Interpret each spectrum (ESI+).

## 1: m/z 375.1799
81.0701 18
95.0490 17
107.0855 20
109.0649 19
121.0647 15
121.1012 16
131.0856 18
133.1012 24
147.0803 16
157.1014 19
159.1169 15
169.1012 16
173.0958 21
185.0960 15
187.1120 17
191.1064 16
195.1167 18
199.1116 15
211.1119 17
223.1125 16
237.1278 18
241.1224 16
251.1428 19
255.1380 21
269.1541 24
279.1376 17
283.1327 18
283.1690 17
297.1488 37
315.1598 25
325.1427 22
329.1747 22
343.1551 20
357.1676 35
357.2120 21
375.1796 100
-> Losses from the precursor: CH4O to 343.1551, CH2O2 to 329.1747, C2H4O2 to 315.1598, C6H12O6 to 195.1167. Fragments: 329.1747 C20H25O4+, 325.1427 C20H21O4+, 315.1598 C19H23O4+, 297.1488 C19H21O3+, 269.1541 C18H21O2+, 133.1012 C10H13+. C21H27O6+; most likely C21H26O6 as [M+H]+. No structure assigned. Retention 480 s.

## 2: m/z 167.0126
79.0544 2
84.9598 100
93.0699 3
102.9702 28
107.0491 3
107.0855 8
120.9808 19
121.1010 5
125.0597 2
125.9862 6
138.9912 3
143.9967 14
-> Reads as inorganic or metal-containing ion. Retention 481 s.

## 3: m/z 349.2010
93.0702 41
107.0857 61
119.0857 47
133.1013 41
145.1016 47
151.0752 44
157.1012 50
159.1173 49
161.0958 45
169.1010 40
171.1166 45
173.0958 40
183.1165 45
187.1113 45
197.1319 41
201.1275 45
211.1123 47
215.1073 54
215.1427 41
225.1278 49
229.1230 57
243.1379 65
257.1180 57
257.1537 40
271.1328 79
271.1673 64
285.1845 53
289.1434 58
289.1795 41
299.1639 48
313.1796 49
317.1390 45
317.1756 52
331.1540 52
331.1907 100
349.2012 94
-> Losses from the precursor: H2O to 331.1907, CH4O to 317.1756, 2 H2O to 313.1796, CH2O2 + H2O to 285.1845. Fragment formulas: 331.1907 C20H27O4+, 289.1434 C17H21O4+, 271.1328 C17H19O3+, 243.1379 C16H19O2+, 229.1230 C15H17O2+, 107.0857 C8H11+. C20H29O5+; most likely C20H28O5 as [M+H]+. No structure assigned. Retention 492 s.

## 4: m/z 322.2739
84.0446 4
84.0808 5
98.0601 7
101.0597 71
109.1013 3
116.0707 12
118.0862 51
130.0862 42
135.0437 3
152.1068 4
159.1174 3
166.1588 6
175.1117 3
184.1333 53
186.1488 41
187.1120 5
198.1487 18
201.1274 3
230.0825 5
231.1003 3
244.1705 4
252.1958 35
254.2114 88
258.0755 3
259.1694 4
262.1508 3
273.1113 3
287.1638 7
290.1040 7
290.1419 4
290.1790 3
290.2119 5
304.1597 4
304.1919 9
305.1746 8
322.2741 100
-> Losses from the precursor: C5H8 to 254.2114. Main product ions: 254.2114 C15H28NO2+, 101.0597 C5H9O2+. C20H36NO2+; most likely C20H35NO2 as [M+H]+. No structure assigned. Retention 494 s.

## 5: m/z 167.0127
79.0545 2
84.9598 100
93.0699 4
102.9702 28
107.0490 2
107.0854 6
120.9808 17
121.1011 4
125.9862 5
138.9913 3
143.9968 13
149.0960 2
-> Reads as inorganic or metal-containing ion. Retention 494 s.

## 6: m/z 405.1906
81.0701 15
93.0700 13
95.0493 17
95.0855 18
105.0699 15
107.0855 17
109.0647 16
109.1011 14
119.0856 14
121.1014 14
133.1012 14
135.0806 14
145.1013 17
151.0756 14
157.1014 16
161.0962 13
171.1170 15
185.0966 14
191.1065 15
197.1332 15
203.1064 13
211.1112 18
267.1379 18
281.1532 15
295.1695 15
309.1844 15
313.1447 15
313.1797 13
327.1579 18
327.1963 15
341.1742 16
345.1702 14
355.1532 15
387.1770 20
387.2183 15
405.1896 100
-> Losses from the precursor: C2H4O2 to 345.1702, CH2O2 + H2O to 341.1742. Fragments: 267.1379 C18H19O2+, 211.1112 C15H15O+, 107.0855 C8H11+, 95.0855 C7H11+. C22H29O7+; most likely C22H28O7 as [M+H]+. No structure assigned. Retention 495 s.

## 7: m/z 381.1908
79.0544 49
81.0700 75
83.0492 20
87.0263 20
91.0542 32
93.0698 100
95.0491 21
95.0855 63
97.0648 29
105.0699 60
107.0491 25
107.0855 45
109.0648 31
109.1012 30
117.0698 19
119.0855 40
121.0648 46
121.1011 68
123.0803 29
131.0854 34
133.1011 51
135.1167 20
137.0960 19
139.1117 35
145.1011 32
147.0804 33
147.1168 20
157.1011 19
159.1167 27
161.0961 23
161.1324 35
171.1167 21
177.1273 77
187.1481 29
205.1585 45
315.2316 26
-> Losses from the precursor: C6H8O6 to 205.1585. Main product ions: 177.1273 C12H17O+, 93.0698 C7H9+, 81.0700 C6H9+. Ion formula probably C20H29O7+. Retention 496 s.

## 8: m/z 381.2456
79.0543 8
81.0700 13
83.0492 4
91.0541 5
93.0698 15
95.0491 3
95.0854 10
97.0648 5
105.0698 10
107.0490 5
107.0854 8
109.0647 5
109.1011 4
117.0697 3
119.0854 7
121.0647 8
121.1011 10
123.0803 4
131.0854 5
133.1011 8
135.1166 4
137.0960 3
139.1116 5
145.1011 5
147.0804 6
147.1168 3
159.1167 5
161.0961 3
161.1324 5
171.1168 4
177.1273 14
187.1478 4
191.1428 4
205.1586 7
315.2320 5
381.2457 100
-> Candidate ion formulas, none certain: C22H37O3S+ 0.56. Under C22H37O3S+: peaks explained: 177.1273 C12H17O+, 93.0698 C7H9+, 81.0700 C6H9+. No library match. Retention 497 s.

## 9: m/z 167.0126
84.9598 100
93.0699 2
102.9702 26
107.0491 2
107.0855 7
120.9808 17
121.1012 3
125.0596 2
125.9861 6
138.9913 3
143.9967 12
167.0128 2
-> Reads as inorganic or metal-containing ion. Retention 500 s.

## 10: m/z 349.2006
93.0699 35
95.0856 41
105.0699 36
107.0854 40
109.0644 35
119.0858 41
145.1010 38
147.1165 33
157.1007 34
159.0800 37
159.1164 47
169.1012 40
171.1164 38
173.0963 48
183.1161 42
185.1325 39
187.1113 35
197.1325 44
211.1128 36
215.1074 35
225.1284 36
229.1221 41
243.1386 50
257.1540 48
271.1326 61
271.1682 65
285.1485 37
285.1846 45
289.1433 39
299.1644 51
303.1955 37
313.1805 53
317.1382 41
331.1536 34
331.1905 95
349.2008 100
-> Losses from the precursor: H2O to 331.1905, 2 H2O to 313.1805, CH2O2 to 303.1955, CH2O2 + H2O to 285.1846. C20H29O5+; most likely C20H28O5 as [M+H]+. No structure assigned. Retention 505 s.

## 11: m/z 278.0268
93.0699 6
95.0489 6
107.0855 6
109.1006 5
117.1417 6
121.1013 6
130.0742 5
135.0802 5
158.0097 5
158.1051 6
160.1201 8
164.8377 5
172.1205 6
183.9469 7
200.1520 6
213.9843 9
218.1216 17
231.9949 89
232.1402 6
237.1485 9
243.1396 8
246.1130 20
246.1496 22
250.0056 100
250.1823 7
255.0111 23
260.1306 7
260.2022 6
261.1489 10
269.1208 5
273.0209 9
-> Low-mass fragments fit 95.0489 C6H7O+. No formula scored well. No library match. Retention 510 s.

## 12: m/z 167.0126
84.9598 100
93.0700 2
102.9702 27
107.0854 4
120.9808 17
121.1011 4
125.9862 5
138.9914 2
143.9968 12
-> Reads as inorganic or metal-containing ion. Retention 511 s.

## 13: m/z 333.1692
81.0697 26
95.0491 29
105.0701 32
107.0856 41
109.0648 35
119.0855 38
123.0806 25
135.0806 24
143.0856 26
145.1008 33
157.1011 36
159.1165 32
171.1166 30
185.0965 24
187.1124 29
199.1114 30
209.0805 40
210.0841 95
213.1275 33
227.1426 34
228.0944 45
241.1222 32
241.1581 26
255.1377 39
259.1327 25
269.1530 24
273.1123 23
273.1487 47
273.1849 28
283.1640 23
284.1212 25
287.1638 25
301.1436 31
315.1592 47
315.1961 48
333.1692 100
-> Losses from the precursor: H2O to 315.1592, CH4O to 301.1436, C2H4O2 to 273.1487, C6H10O5 to 171.1166. The ion is C19H25O5+. This scan alone may not settle the call. Retention 516 s.

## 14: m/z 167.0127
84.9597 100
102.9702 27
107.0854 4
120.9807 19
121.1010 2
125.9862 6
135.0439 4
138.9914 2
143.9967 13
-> Reads as inorganic or metal-containing ion. Retention 517 s.

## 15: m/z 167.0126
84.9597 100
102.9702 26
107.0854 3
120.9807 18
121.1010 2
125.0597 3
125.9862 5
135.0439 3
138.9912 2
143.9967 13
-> Reads as inorganic or metal-containing ion. Retention 523 s.

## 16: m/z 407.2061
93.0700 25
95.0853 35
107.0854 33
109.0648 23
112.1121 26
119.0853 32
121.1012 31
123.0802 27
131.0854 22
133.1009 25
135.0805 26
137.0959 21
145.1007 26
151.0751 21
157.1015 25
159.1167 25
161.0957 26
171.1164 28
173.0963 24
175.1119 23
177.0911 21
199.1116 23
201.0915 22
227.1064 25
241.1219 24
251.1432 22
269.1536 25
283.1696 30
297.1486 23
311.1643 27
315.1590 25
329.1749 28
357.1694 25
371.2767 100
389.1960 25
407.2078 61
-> Losses from the precursor: H2O to 389.1960. Fragment formulas: 329.1749 C20H25O4+, 283.1696 C19H23O2+, 121.1012 C9H13+, 119.0853 C9H11+, 107.0854 C8H11+, 95.0853 C7H11+. C22H31O7+; most likely C22H30O7 as [M+H]+. No structure assigned. Likely class: Prenol lipids. Retention 525 s.

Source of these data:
Source given for the study: environmental samples
Acquired on: Q Exactive
Material: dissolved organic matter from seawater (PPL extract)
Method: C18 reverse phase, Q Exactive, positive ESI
Extract: solid phase extraction (PPL), methanol
Title: Lab ETNP 2017 and 2018
MassIVE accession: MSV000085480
